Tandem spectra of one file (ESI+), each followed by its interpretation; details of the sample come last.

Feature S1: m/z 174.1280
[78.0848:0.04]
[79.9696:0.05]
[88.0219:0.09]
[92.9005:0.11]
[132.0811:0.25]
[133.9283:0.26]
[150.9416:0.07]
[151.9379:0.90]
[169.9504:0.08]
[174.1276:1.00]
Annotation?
Ion formula probably C12H16N+. RT 6.8 min.

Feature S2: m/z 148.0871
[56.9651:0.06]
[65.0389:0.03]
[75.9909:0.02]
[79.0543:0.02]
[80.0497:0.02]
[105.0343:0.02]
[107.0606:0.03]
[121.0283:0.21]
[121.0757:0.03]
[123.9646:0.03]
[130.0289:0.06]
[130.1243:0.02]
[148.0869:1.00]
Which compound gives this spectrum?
Ion formula probably C8H10N3+. RT 6.8 min.

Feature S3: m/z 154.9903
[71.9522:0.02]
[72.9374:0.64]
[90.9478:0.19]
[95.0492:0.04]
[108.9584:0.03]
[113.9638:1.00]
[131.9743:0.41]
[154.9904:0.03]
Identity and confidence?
Likely inorganic or metal-containing ion. Estimated probability 0.80. RT 6.8 min.

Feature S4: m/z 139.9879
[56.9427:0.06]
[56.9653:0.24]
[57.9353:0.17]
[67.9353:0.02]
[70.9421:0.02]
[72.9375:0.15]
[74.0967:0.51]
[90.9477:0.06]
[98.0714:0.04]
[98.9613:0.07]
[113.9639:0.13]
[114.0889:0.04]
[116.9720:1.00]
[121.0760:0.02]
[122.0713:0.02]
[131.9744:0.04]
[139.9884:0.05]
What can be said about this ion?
Likely inorganic or metal-containing ion. A better scan would help confirm this. Estimated probability 0.78. RT 6.9 min.

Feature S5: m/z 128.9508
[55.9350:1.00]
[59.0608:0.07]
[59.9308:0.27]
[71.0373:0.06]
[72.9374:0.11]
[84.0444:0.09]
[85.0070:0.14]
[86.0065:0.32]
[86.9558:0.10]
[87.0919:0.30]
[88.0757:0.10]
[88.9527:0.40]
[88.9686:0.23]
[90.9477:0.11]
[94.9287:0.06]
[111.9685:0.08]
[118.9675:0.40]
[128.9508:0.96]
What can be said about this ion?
Likely inorganic or metal-containing ion. Estimated probability 0.80. RT 6.9 min.

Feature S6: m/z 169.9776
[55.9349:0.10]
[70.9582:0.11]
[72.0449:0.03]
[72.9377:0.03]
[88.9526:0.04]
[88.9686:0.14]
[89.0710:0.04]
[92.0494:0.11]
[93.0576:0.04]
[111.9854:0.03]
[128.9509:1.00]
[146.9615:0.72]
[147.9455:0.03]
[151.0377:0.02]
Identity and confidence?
Likely inorganic or metal-containing ion. Estimated probability 0.80. RT 6.9 min.

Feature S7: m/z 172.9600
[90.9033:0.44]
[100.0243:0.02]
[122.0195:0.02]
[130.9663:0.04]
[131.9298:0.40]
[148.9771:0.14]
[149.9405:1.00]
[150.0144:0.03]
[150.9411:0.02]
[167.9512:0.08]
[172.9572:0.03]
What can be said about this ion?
Likely inorganic or metal-containing ion. Estimated probability 0.80. RT 7.0 min.

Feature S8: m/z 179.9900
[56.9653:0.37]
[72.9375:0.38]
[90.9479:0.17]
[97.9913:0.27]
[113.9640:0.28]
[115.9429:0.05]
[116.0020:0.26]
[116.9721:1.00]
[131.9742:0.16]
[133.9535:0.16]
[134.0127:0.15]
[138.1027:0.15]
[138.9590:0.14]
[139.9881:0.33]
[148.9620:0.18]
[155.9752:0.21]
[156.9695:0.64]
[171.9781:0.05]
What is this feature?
Likely inorganic or metal-containing ion. Estimated probability 0.80. RT 7.0 min.

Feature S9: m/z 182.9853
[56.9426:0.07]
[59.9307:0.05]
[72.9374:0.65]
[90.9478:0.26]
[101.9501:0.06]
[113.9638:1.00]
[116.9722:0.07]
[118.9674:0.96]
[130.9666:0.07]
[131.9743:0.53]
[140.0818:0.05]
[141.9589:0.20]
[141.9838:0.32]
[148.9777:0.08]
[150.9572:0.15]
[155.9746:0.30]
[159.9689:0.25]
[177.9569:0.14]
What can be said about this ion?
Likely inorganic or metal-containing ion. Estimated probability 0.80. RT 7.1 min.

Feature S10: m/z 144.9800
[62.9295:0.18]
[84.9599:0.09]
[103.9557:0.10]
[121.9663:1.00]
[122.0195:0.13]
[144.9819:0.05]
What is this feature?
Likely inorganic or metal-containing ion. Estimated probability 0.80. RT 7.1 min.

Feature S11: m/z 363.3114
[50.0705:0.05]
[57.0705:0.27] = C4H9+
[68.9877:0.06]
[71.0859:0.13] = C5H11+
[85.1012:0.08] = C6H13+
[89.0599:1.00]
[132.1736:0.07]
[133.0860:0.25]
[265.7924:0.08]
Best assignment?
[M+H]+ of C20H42O5; probably 3,6,9,12-Tetraoxatetracosan-1-ol, CCCCCCCCCCCCOCCOCCOCCOCCO or a near isomer. Class: Organooxygen compounds. Estimated probability 0.89. RT 7.1 min.
Structure candidates for C20H42O5 [M+H]+, most likely first: 0.89 3,6,9,12-Tetraoxatetracosan-1-ol, CCCCCCCCCCCCOCCOCCOCCOCCO; 0.11 none of these

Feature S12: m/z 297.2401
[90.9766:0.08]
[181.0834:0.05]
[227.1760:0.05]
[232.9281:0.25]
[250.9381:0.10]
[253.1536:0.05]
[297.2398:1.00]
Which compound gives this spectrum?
Likely inorganic or metal-containing ion. A better scan would help confirm this. Estimated probability 0.78. RT 7.2 min.

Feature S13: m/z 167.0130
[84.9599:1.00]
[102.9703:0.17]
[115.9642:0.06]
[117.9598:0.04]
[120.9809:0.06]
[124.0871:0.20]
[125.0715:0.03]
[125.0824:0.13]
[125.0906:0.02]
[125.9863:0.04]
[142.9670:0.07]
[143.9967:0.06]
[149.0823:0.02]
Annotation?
Likely inorganic or metal-containing ion. Estimated probability 0.80. RT 7.2 min.

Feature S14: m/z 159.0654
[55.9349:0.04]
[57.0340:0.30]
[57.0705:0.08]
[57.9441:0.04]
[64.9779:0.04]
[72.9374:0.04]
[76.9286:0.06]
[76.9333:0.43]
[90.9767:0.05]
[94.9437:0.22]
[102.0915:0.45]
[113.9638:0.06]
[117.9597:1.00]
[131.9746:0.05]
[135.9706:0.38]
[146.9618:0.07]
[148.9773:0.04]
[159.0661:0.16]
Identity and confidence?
Ion formula probably C7H11O4+. A better scan would help confirm this. RT 7.2 min.

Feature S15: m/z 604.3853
[64.8860:0.04]
[87.0442:0.35] = C4H7O2+
[116.0058:0.04]
[121.0648:0.18] = C8H9O+
[139.0848:0.05]
[163.0754:0.06] = C10H11O2+
[177.1276:1.00] = C12H17O+ (piece *Cc1cc(C)c(O)c(C(C)(C)C)c1)
[207.1024:0.50] = C12H15O3+
[263.1643:0.43] = C16H23O3+ (piece *CCOC(=O)CCc1cc(C)c(O)c(C(C)(C)C)c1)
[292.3656:0.04]
[516.7258:0.04]
[517.4381:0.05]
Best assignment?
[M+NH4]+ of C34H50O8, probably Cc1cc(CCC(=O)OCCOCCOCCOC(=O)CCc2cc(C)c(O)c(C(C)(C)C)c2)cc(C(C)(C)C)c1O. Class: Benzene and substituted derivatives. Estimated probability 0.84. RT 7.2 min.
Structure candidates for C34H50O8 [M+NH4]+, most likely first: 0.84 Cc1cc(CCC(=O)OCCOCCOCCOC(=O)CCc2cc(C)c(O)c(C(C)(C)C)c2)cc(C(C)(C)C)c1O; 0.16 none of these

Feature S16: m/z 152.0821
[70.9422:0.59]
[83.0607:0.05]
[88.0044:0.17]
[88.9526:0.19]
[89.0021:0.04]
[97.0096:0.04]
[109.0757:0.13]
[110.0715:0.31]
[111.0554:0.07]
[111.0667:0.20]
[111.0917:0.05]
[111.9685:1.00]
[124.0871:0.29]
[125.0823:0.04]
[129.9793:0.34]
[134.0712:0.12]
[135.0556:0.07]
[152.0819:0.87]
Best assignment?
Ion formula probably C7H10N3O+. A better scan would help confirm this. RT 7.2 min.

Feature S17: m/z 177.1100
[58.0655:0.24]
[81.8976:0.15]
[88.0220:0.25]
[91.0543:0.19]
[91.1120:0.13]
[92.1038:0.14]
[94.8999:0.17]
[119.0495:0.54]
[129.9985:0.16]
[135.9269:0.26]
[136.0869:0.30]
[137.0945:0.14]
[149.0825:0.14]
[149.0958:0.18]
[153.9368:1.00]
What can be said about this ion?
Unassigned. RT 7.3 min.

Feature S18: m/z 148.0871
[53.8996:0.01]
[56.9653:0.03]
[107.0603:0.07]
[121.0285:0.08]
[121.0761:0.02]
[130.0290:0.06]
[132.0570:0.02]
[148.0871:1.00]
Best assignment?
Ion formula probably C8H10N3+. RT 7.3 min.

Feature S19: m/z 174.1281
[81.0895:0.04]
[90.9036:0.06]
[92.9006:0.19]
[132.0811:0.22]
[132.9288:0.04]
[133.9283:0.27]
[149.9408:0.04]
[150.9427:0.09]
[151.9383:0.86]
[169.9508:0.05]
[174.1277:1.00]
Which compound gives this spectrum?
Ion formula probably C12H16N+. RT 7.3 min.

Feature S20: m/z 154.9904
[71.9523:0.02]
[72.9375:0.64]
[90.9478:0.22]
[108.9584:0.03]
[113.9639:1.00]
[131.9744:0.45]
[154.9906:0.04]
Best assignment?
Likely inorganic or metal-containing ion. Estimated probability 0.80. RT 7.4 min.

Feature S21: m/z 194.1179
[58.0657:0.19] = C3H8N+
[71.9523:0.03]
[107.0493:0.04] = C7H7O+ (loss of C4H9NO)
[111.9684:0.04]
[129.9790:0.01]
[135.0442:0.59] = C8H7O2+ (loss of C3H9N)
[136.0475:0.02]
[148.9775:0.03]
[194.1177:1.00] = C11H16NO2+ (precursor)
Identity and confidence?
Ion C11H16NO2+, likely [M+H]+ of C11H15NO2; structure open. A better scan would help confirm this. Estimated probability 0.81. RT 7.4 min.
Structure candidates for C11H15NO2 [M+H]+, most likely first: 0.29 Butyl 4-aminobenzoate, CCCCOC(=O)c1ccc(N)cc1; 0.04 pentyl pyridine-4-carboxylate, CCCCCOC(=O)c1ccncc1; 0.67 none of these

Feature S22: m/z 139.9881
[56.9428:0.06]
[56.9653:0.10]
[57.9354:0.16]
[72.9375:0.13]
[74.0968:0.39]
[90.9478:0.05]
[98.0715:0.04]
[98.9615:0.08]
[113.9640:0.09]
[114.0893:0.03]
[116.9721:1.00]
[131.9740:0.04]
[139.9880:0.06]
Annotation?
Likely inorganic or metal-containing ion. Estimated probability 0.80. RT 7.4 min.

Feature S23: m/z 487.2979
[57.0704:0.45] = C4H9+
[133.1015:0.03]
[263.0469:0.45] = C13H12O4P+
[319.1094:0.57] = C17H20O4P+
[320.1120:0.03]
[375.1728:1.00] = C21H28O4P+
[376.1736:0.08]
[431.2355:0.13] = C25H36O4P+ (loss of C4H8)
What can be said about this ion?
[M+H]+ of C29H43O4P; best candidate, uncertain: CC(C)(C)c1cc2c(c(C(C)(C)C)c1)OP(=O)(O)Oc1c(cc(C(C)(C)C)cc1C(C)(C)C)C2. Class: Organic phosphoric acids and derivatives. Estimated probability 0.53. RT 7.4 min.
Structure candidates for C29H43O4P [M+H]+, most likely first: 0.53 CC(C)(C)c1cc2c(c(C(C)(C)C)c1)OP(=O)(O)Oc1c(cc(C(C)(C)C)cc1C(C)(C)C)C2; 0.04 CC(C)(C)c1ccc2c(C(C)(C)C)c1Cc1c(C(C)(C)C)ccc(c1C(C)(C)C)OP(=O)(O)O2; 0.04 COP1(=O)Oc2c(cc(C(C)(C)C)cc2C(C)(C)C)-c2cc(C(C)(C)C)cc(C(C)(C)C)c2O1; 0.04 CC(C)(C)c1cc2c(c(C(C)(C)C)c1)Cc1c(cc(C(C)(C)C)cc1C(C)(C)C)OP(=O)(O)O2; 0.35 none of these

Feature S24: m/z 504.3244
[57.0704:0.22] = C4H9+
[80.9477:0.05]
[91.8702:0.05]
[178.0164:0.05]
[263.0463:0.07] = C13H12O4P+
[319.1105:0.35] = C17H20O4P+
[375.1725:1.00] = C21H28O4P+
[431.2353:0.31] = C25H36O4P+ (loss of C4H11N)
[487.2968:0.09] = C29H44O4P+ (loss of NH3)
Annotation?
[M+NH4]+ of C29H43O4P; best candidate, uncertain: CC(C)(C)c1cc2c(c(C(C)(C)C)c1)OP(=O)(O)Oc1c(cc(C(C)(C)C)cc1C(C)(C)C)C2. Estimated probability 0.62. RT 7.4 min.
Structure candidates for C29H43O4P [M+NH4]+, most likely first: 0.62 CC(C)(C)c1cc2c(c(C(C)(C)C)c1)OP(=O)(O)Oc1c(cc(C(C)(C)C)cc1C(C)(C)C)C2; 0.38 none of these

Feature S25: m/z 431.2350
[57.0704:0.62] = C4H9+
[149.1626:0.03]
[178.0915:0.03]
[237.9316:0.03]
[263.0469:1.00] = C13H12O4P+
[311.2942:0.49]
[312.2971:0.18]
[319.1096:0.79] = C17H20O4P+
[320.1129:0.06]
[375.1726:0.95] = C21H28O4P+ (loss of C4H8)
[376.1782:0.09]
Annotation?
Ion formula probably C25H36O4P+. A better scan would help confirm this. Estimated probability 0.79. RT 7.5 min.

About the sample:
Mass spectrometer: Q Exactive
Run type: blank
Study: SEED - Saliva Dataset
